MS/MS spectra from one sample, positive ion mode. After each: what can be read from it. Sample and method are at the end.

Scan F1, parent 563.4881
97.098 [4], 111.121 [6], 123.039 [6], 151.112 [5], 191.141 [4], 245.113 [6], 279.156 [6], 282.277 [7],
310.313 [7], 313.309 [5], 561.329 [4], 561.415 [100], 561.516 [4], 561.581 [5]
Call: Best ion formula, uncertain: C32H67O7+. Another ion of the same compound would help confirm this. Some main peaks are unassigned, so the spectrum may be mixed. Observed at 530 s.

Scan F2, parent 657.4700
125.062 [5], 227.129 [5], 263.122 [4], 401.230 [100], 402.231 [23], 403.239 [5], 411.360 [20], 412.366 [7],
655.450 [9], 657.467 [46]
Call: Ion C38H66NaO7+, likely [M+Na]+ of C38H66O7; structure open. This scan alone may not settle the call. Observed at 537 s.

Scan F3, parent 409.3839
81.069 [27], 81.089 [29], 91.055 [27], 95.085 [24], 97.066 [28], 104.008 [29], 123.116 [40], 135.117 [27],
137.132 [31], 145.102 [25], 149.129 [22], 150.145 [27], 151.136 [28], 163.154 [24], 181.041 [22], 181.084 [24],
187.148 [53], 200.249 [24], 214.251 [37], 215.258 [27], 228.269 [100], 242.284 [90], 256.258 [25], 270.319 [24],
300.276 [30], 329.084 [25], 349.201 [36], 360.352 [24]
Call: Best ion formula, uncertain: C30H49+. This scan alone may not settle the call. Some main peaks are unassigned, so the spectrum may be mixed. Observed at 539 s.

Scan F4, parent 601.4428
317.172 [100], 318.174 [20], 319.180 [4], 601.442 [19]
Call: Best ion formula, uncertain: C37H61O6+. This scan alone may not settle the call. Observed at 540 s.

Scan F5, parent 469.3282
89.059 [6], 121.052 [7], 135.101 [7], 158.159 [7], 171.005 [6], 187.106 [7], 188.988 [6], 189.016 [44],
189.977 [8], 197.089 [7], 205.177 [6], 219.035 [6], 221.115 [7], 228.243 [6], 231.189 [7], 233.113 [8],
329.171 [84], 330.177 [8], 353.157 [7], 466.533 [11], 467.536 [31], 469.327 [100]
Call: Fragment formulas: 329.171 C18H26NaO4+, 221.115 C11H18NaO3+, 189.016 C8H6NaO4+, 135.101 C6H15O3+. [M+Na]+ of C28H46O4; a weak lead is Didecyl phthalate, CCCCCCCCCCOC(=O)c1ccccc1C(=O)OCCCCCCCCCC or something close to it. Likely class: Benzene and substituted derivatives. Observed at 541 s.
Candidates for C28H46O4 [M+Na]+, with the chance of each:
- Didecyl phthalate, CCCCCCCCCCOC(=O)c1ccccc1C(=O)OCCCCCCCCCC (29%)
- bis(2-propylheptyl) benzene-1,2-dicarboxylate, CCCCCC(CCC)COC(=O)c1ccccc1C(=O)OCC(CCC)CCCCC (5%)
- didecan-2-yl benzene-1,2-dicarboxylate, CCCCCCCCC(C)OC(=O)c1ccccc1C(=O)OC(C)CCCCCCCC (3%)
- none of these (63%)

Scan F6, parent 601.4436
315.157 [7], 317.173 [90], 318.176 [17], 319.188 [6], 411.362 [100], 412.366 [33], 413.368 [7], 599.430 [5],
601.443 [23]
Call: Best ion formula, uncertain: C37H61O6+. This scan alone may not settle the call. Observed at 545 s.

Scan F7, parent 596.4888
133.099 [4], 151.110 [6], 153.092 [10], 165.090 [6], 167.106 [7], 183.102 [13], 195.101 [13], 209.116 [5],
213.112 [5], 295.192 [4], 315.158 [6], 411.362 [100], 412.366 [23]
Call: Ion formula C35H66NO6+; adduct and structure open. This scan alone may not settle the call. Some main peaks are unassigned, so the spectrum may be mixed. Observed at 545 s.

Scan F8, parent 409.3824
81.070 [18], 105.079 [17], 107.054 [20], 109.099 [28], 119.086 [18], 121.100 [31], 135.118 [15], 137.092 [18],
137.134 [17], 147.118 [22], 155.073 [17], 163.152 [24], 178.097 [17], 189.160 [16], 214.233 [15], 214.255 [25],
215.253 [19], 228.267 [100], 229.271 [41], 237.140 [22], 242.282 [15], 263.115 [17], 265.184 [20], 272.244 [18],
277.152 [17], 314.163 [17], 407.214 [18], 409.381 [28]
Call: Best ion formula, uncertain: C30H49+. This scan alone may not settle the call. Some main peaks are unassigned, so the spectrum may be mixed. Observed at 546 s.

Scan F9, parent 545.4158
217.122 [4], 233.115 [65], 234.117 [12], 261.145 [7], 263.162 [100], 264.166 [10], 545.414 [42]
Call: Best ion formula, uncertain: C34H57O5+. This scan alone may not settle the call. Observed at 547 s.

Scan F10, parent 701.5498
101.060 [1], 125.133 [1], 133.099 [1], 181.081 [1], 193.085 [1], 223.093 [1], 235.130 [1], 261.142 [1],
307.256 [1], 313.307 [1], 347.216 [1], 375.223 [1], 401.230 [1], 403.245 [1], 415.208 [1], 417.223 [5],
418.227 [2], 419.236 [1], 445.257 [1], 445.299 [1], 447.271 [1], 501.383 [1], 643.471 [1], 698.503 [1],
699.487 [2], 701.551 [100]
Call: Best ion formula, uncertain: C38H78NaO9+. Another ion of the same compound would help confirm this. Observed at 548 s.

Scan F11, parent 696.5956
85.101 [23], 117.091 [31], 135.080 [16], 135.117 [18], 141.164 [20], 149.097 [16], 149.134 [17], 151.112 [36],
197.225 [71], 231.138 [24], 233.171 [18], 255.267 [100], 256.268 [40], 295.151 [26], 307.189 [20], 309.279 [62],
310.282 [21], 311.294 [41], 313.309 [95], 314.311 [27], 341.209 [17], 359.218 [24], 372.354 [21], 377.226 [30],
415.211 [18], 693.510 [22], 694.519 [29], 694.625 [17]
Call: Ion C38H82NO9+, likely [M+NH4]+ of C38H78O9; structure open. Likely class: Organooxygen compounds. This scan alone may not settle the call. Observed at 548 s.
Candidates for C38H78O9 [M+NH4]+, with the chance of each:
- CCCCCCCCCCCCCCOCC(C)OCC(C)OCC(C)OCC(C)OCC(C)OCC(C)OCC(C)OCC(C)O (in silico) (17%)
- none of these (83%)

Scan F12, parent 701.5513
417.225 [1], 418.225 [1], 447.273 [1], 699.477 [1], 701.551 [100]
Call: Best ion formula, uncertain: C38H78NaO9+. Another ion of the same compound would help confirm this. Observed at 549 s.

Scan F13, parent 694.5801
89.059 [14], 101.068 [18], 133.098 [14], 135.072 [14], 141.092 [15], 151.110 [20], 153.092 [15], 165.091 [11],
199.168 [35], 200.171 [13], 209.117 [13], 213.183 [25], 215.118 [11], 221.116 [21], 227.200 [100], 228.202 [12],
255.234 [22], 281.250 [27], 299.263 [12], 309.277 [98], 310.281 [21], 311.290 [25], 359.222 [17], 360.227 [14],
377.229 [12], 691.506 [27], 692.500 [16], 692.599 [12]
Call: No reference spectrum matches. Formula: undetermined. Small ions: 153.092 C9H13O2+, 141.092 C8H13O2+, 89.059 C4H9O2+. Observed at 556 s.

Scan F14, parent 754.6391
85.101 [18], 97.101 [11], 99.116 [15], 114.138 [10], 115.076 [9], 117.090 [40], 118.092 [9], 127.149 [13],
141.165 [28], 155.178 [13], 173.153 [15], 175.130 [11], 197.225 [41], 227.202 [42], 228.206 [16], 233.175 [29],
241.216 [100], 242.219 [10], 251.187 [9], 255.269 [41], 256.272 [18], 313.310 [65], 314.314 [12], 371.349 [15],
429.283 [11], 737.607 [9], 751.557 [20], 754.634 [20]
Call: Best ion formula, uncertain: C41H88NO10+. This spectrum alone may not be enough to confirm it. Observed at 559 s.

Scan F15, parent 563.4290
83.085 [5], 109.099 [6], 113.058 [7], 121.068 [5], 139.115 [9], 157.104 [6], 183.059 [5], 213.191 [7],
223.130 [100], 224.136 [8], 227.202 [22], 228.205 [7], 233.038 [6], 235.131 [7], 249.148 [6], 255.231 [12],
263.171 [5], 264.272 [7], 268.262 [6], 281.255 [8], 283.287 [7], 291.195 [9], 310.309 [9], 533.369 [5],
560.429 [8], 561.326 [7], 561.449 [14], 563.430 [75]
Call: Peaks explained: 227.202 C14H27O2+, 223.130 C11H20NaO3+. Best ion formula, uncertain: C32H60NaO6+. Observed at 562 s.

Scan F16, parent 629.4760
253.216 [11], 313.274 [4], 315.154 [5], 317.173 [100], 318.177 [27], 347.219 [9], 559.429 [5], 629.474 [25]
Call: Ion C37H66NaO6+, likely [M+Na]+ of C37H66O6; structure open. Another ion of the same compound would help confirm this. Observed at 563 s.

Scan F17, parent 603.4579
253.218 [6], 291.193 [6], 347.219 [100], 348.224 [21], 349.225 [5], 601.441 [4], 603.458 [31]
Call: Best ion formula, uncertain: C37H63O6+. This scan alone may not settle the call. Observed at 569 s.

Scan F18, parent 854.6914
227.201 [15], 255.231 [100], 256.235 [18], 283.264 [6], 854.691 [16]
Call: Main product ions: 283.264 C18H35O2+, 255.231 C16H31O2+, 227.201 C14H27O2+. Ion C46H96NO12+, likely [M+NH4]+ of C46H92O12; structure open. Likely class: Fatty Acyls. Observed at 570 s.
Candidates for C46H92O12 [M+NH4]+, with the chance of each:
- CCCCCCCCCCCCCC(=O)OCCOCCOCCOCCOCCOCCOCCOCCOCCOCCOCCCCCCCCCCCC (in silico) (15%)
- CCCCCCCCCCCCCCOCCOCCOCCOCCOCCOCCOCCOCCOCCOCCOC(=O)CCCCCCCCCCC (in silico) (6%)
- none of these (79%)

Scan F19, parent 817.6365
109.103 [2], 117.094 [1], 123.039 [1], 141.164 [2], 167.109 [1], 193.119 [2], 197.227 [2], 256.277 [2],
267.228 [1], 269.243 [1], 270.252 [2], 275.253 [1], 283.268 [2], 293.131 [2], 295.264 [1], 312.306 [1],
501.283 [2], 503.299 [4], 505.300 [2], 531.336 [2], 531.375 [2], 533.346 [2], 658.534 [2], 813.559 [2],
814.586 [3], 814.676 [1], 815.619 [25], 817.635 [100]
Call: Best ion formula, uncertain: C44H90NaO11+. Another ion of the same compound would help confirm this. Observed at 570 s.

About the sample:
Organism or sample type: Homo sapiens
Mass spectrometer: maXis
Sample: clinical group: transplant recipients, chronic illness; extract: methanol 100%; method: reverse phase C18, ESI positive, maXis Impact HD; treatment: immunosuppressant therapy after organ transplant
Dataset: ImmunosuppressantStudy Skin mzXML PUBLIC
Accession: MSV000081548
